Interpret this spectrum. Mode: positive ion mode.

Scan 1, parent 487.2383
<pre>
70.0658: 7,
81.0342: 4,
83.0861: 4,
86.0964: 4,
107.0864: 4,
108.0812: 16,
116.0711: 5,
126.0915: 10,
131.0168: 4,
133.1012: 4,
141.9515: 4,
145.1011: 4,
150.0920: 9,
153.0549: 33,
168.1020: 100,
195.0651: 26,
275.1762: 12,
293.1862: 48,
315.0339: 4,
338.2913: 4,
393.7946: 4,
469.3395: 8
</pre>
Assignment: By mass alone: 153.0549 C8H9O3+, 150.0920 C9H12NO+, 126.0915 C7H12NO+, 108.0812 C7H10N+, 70.0658 C4H8N+. Eluted at 3.5 min.

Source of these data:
Source: Homo sapiens
Acquired on: Q Exactive
Treatment: anti-inflammatory diet
Material: feces
Method: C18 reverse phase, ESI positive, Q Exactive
Time: visit T2
Extract: methanol-water (1:1)
Clinical group: rheumatoid arthritis
Data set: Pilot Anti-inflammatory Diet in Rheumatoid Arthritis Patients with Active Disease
Tags: rheumatoid arthritis, diet
